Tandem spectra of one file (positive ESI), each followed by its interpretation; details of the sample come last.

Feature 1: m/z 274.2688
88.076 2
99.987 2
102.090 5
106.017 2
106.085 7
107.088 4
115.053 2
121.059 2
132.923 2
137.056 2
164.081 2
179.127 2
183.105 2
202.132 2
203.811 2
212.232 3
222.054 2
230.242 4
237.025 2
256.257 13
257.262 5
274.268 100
Losses from the precursor: H2O to 256.257. No formula scored well. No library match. Observed at 422 s.

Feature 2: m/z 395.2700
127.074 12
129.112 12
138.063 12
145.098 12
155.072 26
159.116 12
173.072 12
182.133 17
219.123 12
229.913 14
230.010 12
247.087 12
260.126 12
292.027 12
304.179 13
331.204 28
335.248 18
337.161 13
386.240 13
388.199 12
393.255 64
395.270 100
Losses from the precursor: C2H4O2 to 335.248. No formula scored well. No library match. Observed at 438 s.

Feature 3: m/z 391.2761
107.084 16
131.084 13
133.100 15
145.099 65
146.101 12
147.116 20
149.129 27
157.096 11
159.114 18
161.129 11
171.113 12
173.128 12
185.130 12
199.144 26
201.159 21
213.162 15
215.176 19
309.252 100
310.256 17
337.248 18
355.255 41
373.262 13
Losses from the precursor: 2 H2O to 355.255, 3 H2O to 337.248. No formula scored well. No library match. Observed at 469 s.

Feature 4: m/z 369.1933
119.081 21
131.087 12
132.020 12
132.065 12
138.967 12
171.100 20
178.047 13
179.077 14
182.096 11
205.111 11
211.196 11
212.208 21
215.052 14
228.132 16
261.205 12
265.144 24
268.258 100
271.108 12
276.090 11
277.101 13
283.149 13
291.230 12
Low-mass fragments fit 132.065 C5H10NO3+. No formula scored well. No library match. Observed at 489 s.

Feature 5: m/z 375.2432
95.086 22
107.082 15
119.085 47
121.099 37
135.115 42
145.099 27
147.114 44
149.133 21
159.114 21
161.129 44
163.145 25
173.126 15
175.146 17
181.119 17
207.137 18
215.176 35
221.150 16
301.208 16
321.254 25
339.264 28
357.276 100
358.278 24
Losses from the precursor: HCl to 339.264. Low-mass fragments fit 95.086 C7H11+. No formula scored well. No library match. Observed at 500 s.

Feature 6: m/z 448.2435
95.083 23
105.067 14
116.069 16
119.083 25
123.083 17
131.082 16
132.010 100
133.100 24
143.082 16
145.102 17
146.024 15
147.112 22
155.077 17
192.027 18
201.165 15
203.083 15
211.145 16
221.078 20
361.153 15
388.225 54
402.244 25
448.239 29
Losses from the precursor: C2H4O2 to 388.225. Low-mass fragments fit 116.069 C5H10NO2+. No formula scored well. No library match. Observed at 508 s.

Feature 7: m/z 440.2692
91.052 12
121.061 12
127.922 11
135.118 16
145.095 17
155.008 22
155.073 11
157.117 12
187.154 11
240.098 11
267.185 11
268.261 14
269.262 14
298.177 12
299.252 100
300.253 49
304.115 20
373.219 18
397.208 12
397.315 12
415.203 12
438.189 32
Losses from the precursor: C2H8NO4P to 299.252. Low-mass fragments fit 135.118 C10H15+. No formula scored well. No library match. Observed at 514 s.

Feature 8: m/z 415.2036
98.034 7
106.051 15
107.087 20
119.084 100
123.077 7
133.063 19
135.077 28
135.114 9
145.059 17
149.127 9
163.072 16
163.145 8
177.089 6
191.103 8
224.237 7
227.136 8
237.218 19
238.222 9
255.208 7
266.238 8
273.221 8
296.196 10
Tentative composition C22H32NaO6+. A better scan would help confirm this. Observed at 534 s.
Peak assignments: m/z 107.087 C8H11+; m/z 123.077 C6H12NaO+; m/z 133.063 C7H10NaO+; m/z 135.077 C7H12NaO+; m/z 163.072 C8H12NaO2+; m/z 177.089 C9H14NaO2+; m/z 191.103 C10H16NaO2+
Candidates for C22H32O6 [M+Na]+, with the chance of each: CC(=O)OC1(C)C(OC(=O)C2(C)OC2C)CCC2(C)CC(=O)C(=C(C)C)CC21 0.16; something else 0.84

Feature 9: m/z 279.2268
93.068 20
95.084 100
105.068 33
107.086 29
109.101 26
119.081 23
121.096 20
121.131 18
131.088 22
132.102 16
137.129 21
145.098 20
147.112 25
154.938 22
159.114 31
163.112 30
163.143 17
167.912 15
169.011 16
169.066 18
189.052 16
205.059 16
Low-mass fragments fit 121.096 C4H13N2O2+. Tentative formulas, best first: C13H31N2O4+ (58% of fragment height). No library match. Observed at 558 s.

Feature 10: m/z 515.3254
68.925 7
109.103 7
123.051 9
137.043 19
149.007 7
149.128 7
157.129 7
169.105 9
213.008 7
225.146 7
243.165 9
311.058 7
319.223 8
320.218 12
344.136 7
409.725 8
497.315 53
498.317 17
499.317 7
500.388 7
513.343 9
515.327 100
Losses from the precursor: H2O to 497.315. Low-mass fragments fit 109.103 C8H13+. No formula scored well. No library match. Observed at 560 s.

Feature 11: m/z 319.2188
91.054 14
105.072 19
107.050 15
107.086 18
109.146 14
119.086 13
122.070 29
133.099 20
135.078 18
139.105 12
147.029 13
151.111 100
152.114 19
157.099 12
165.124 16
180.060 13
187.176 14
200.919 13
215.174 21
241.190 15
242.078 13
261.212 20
Losses from the precursor: C5H8O4 to 187.176. No formula scored well. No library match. Observed at 563 s.

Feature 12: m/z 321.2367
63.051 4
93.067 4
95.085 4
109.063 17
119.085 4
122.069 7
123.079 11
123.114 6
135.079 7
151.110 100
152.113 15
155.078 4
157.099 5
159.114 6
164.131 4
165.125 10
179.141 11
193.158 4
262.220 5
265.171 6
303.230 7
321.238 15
Tentative formulas, best first: C15H33N2O5+ (75% of fragment height). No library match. Observed at 567 s.

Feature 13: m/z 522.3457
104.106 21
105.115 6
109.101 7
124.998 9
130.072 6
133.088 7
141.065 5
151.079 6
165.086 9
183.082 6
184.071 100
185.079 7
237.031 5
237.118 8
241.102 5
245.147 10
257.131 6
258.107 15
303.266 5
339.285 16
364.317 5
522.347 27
Low-mass fragments fit 105.115 C3H13N4+, 104.106 C5H14NO+. No formula scored well. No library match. Observed at 567 s.

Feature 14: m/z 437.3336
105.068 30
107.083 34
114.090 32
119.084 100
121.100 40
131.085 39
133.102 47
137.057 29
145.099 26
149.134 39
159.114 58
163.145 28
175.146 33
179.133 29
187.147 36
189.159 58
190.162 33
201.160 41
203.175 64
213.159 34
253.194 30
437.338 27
Low-mass fragments fit 149.134 C11H17+. Tentative formulas, best first: C25H45N2O4+ (91% of fragment height). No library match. Observed at 576 s.

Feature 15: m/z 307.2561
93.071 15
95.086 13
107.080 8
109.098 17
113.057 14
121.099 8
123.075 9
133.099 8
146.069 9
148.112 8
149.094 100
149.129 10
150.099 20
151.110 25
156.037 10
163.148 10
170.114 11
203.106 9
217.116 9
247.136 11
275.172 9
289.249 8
Low-mass fragments fit 107.080 C3H11N2O2+, 95.086 C7H11+, 93.071 C7H9+. Tentative formulas, best first: C15H35N2O4+ (61% of fragment height). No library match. Observed at 596 s.

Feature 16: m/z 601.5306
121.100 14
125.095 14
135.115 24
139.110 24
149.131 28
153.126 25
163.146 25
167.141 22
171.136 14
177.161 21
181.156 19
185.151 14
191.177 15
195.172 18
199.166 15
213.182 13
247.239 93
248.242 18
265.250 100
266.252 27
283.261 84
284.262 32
No formula scored well. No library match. Observed at 621 s.

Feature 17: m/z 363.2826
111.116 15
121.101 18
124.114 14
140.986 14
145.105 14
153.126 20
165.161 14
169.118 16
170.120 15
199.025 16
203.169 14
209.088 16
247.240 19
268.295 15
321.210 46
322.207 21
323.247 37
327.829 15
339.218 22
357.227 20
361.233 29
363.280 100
Low-mass fragments fit 124.114 C8H14N+, 111.116 C8H15+. No formula scored well. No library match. Observed at 633 s.

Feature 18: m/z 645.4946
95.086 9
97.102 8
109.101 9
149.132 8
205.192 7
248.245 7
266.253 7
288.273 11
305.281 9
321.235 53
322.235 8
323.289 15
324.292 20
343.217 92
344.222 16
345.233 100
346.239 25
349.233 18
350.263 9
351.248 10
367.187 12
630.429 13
Low-mass fragments fit 97.102 C7H13+. No formula scored well. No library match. Observed at 639 s.

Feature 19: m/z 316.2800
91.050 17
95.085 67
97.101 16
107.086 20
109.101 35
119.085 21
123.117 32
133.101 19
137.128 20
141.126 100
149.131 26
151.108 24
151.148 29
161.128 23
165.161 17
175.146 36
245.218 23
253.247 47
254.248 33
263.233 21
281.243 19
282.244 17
Losses from the precursor: H2O + NH3 to 281.243. Low-mass fragments fit 107.086 C8H11+, 97.101 C7H13+. No formula scored well. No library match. Observed at 659 s.

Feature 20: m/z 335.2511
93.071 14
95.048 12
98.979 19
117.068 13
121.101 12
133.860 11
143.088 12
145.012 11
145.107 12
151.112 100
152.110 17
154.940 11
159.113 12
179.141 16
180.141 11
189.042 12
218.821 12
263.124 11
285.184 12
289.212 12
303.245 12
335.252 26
Losses from the precursor: C2H6O to 289.212. Low-mass fragments fit 93.071 C7H9+. No formula scored well. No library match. Observed at 663 s.

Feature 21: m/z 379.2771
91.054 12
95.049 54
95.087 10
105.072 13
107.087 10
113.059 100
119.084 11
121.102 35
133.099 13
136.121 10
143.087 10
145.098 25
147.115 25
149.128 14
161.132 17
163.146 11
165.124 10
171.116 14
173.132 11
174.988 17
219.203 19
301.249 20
Low-mass fragments fit 107.087 C8H11+, 95.087 C7H11+. No formula scored well. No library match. Observed at 700 s.

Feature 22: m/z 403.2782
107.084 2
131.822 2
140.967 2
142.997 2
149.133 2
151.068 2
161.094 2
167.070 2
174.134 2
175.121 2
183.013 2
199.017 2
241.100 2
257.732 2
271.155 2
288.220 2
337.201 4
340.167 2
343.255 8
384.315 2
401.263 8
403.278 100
Losses from the precursor: C2H4O2 to 343.255. Low-mass fragments fit 142.997 C5H3O5+. No formula scored well. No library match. Observed at 714 s.

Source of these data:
Sample origin: Homo sapiens
Mass spectrometer: maXis
Study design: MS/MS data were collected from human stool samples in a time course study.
Material: stool
Method: maXis instrument, MS/MS
Dataset: Human Stool Study from Human Stool
